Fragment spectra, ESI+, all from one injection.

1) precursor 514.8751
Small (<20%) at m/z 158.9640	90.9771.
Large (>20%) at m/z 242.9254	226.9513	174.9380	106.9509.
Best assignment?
Likely inorganic or metal-containing ion. Confidence 0.80. Retention time: 1.8 min.

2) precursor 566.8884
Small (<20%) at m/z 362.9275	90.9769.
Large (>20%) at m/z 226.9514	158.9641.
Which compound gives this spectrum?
Likely inorganic or metal-containing ion. Confidence 0.80. Retention time: 1.8 min.

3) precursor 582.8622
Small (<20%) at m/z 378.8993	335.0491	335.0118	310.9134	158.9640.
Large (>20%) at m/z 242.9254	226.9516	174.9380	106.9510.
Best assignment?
Likely inorganic or metal-containing ion. Confidence 0.80. Retention time: 1.8 min.

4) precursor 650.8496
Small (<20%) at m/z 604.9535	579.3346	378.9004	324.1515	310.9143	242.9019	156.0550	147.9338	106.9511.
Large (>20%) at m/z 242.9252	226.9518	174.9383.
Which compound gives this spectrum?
Likely inorganic or metal-containing ion. Confidence 0.80. Retention time: 1.8 min.

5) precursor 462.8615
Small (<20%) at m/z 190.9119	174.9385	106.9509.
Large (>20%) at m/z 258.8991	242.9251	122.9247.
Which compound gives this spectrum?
Likely inorganic or metal-containing ion. Confidence 0.80. Retention time: 1.8 min.

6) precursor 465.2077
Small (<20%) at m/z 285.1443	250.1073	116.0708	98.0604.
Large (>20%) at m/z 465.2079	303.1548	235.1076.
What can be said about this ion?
Tentatively COC1=C(NC(CCC(N)=O)COC2OC(CO)C(O)C(O)C2O)CC(O)(CO)CC1=O or a related isomer (C19H32N2O11, [M+H]+). Confidence 0.51. Retention time: 1.9 min.
Fragment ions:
  465.2079 C19H33N2O11+ precursor
  303.1548 C13H23N2O6+
  285.1443 C13H21N2O5+
  250.1073 C13H16NO4+
  235.1076 C12H15N2O3+
  116.0708 C5H10NO2+
  98.0604 C5H8NO+
Possible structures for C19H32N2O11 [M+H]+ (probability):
  38% COC1=C(NC(CCC(N)=O)COC2OC(CO)C(O)C(O)C2O)CC(O)(CO)CC1=O
  18% COC1=C(NC(CCC(N)=O)COC2C(CO)OC(O)C(O)C2O)CC(O)(CO)CC1=O
  3% COC1=C(NC(CO)CCC(N)=O)CC(CO)(OC2C(CO)OC(O)C(O)C2O)CC1=O
  41% something else

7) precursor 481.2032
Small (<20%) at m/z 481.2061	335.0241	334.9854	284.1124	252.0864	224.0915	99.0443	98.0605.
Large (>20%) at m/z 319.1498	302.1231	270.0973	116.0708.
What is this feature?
Tentative composition C19H33N2O12+. Confidence 0.65. Retention time: 1.9 min.
Fragment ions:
  481.2061 C19H33N2O12+ precursor
  319.1498 C13H23N2O7+
  302.1231 C13H20NO7+
  284.1124 C13H18NO6+
  270.0973 C12H16NO6+
  252.0864 C12H14NO5+
  224.0915 C11H14NO4+
  116.0708 C5H10NO2+
  99.0443 C5H7O2+
  98.0605 C5H8NO+

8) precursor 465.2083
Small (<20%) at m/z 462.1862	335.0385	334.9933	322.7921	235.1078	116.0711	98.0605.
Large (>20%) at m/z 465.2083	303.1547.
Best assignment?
Tentatively COC1=C(NC(CCC(N)=O)COC2OC(CO)C(O)C(O)C2O)CC(O)(CO)CC1=O or a related isomer (C19H32N2O11, [M+H]+). Confidence 0.51. Retention time: 2.3 min.
Fragment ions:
  465.2083 C19H33N2O11+ precursor
  303.1547 C13H23N2O6+
  235.1078 C12H15N2O3+
  116.0711 C5H10NO2+
  98.0605 C5H8NO+
Possible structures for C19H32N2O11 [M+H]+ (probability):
  38% COC1=C(NC(CCC(N)=O)COC2OC(CO)C(O)C(O)C2O)CC(O)(CO)CC1=O
  18% COC1=C(NC(CCC(N)=O)COC2C(CO)OC(O)C(O)C2O)CC(O)(CO)CC1=O
  3% COC1=C(NC(CO)CCC(N)=O)CC(CO)(OC2C(CO)OC(O)C(O)C2O)CC1=O
  41% something else

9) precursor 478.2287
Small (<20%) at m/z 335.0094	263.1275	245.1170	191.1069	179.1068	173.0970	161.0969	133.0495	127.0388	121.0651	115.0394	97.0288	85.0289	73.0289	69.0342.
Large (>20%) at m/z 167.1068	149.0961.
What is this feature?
Tentatively CC(CCc1ccc(O)cc1)OC1OC(COC2OCC(O)(CO)C2O)C(O)C(O)C1O or a related isomer (C21H32O11, [M+NH4]+). Confidence 0.53. Retention time: 4.1 min.
Fragment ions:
  245.1170 C15H17O3+
  191.1069 C12H15O2+
  179.1068 C11H15O2+
  173.0970 C12H13O+
  167.1068 C10H15O2+
  161.0969 C11H13O+
  149.0961 C10H13O+
  133.0495 C5H9O4+
  127.0388 C6H7O3+
  121.0651 C8H9O+
  115.0394 C5H7O3+
  97.0288 C5H5O2+
  85.0289 C4H5O2+
  73.0289 C3H5O2+
  69.0342 C4H5O+

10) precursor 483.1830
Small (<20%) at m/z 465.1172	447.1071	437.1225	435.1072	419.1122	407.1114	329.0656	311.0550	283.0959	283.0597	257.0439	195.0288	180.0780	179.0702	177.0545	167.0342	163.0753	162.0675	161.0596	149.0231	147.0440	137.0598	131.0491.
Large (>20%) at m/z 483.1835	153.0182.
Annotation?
Tentative formulas, best first: C27H31O6S+, score 0.20. Retention time: 4.1 min.

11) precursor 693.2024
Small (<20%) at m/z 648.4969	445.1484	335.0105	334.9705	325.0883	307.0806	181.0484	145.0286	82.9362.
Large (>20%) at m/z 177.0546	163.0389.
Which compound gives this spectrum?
Likely formula C32H36O17 ([M+H]+, ion C32H37O17+). Confidence 0.85. Retention time: 4.3 min.
Fragment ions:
  445.1484 C23H25O9+
  335.0105 C7H11O15+
  307.0806 C15H15O7+
  177.0546 C10H9O3+
  163.0389 C9H7O3+
  145.0286 C9H5O2+

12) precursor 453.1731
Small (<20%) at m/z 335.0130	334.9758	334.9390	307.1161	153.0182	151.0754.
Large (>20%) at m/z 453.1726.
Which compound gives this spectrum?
Tentative formulas, best first: C20H30NaO10+, score 0.24. Neutral losses: C6H10O4 to 307.1161. Retention time: 4.3 min.

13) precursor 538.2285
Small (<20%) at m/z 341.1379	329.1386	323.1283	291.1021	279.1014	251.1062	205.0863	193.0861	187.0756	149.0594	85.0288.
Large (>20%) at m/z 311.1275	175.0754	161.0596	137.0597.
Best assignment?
Tentatively COc1cc(C2Oc3c(OC)cc(C=CCO)cc3C2COC2OC(CO)C(O)C(O)C2O)ccc1O or a related isomer (C26H32O11, [M+NH4]+). Likely class: 2-arylbenzofuran flavonoids. Confidence 0.51. Retention time: 4.4 min.
Fragment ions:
  341.1379 C20H21O5+
  329.1386 C19H21O5+
  311.1275 C19H19O4+
  291.1021 C19H15O3+
  279.1014 C18H15O3+
  251.1062 C17H15O2+
  205.0863 C12H13O3+
  193.0861 C11H13O3+
  187.0756 C12H11O2+
  175.0754 C11H11O2+
  161.0596 C10H9O2+
  149.0594 C9H9O2+
  137.0597 C8H9O2+
  85.0288 C4H5O2+
Possible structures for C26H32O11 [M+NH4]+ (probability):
  30% Dehydrodiconiferyl alcohol 4-O-beta-D-glucopyranoside, COc1cc(C2Oc3c(OC)cc(C=CCO)cc3C2CO)ccc1OC1OC(CO)C(O)C(O)C1O
  5% COc1cc(C2Oc3c(OC)cc(C=CCO)cc3C2COC2OC(CO)C(O)C(O)C2O)ccc1O
  5% COc1cc(C2Oc3c(OC)cc(C=CCOC4OC(CO)C(O)C(O)C4O)cc3C2CO)ccc1O
  60% something else

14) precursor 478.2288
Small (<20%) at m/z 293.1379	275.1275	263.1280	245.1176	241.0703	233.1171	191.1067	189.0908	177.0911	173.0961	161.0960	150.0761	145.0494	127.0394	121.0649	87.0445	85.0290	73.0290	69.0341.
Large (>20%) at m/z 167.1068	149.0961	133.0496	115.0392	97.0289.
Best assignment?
Tentatively CC(CCc1ccc(O)cc1)OC1OC(COC2OCC(O)(CO)C2O)C(O)C(O)C1O or a related isomer (C21H32O11, [M+NH4]+). Confidence 0.55. Retention time: 4.5 min.
Fragment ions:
  245.1176 C15H17O3+
  241.0703 C11H13O6+
  233.1171 C14H17O3+
  191.1067 C12H15O2+
  189.0908 C12H13O2+
  177.0911 C11H13O2+
  173.0961 C12H13O+
  167.1068 C10H15O2+
  161.0960 C11H13O+
  150.0761 C5H12NO4+
  149.0961 C10H13O+
  145.0494 C6H9O4+
  133.0496 C5H9O4+
  127.0394 C6H7O3+
  121.0649 C8H9O+
  115.0392 C5H7O3+
  97.0289 C5H5O2+
  87.0445 C4H7O2+
  85.0290 C4H5O2+
  73.0290 C3H5O2+
  69.0341 C4H5O+

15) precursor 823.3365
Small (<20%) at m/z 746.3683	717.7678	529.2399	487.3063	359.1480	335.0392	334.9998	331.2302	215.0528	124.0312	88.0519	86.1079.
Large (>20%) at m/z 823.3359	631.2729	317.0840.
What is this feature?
Tentative composition C38H56NaO18+. Confidence 0.65. Retention time: 4.9 min.
Fragment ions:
  823.3359 C38H56NaO18+ precursor
  529.2399 C27H38NaO9+
  487.3063 C29H43O6+
  334.9998 C12H8NaO10+
  317.0840 C11H18NaO9+
  215.0528 C7H12NaO6+

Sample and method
Organism: Silybum marianum
Mass spectrometer: Orbitrap Fusion
This injection: setting: botanical garden, adult live plants; material: flower
Data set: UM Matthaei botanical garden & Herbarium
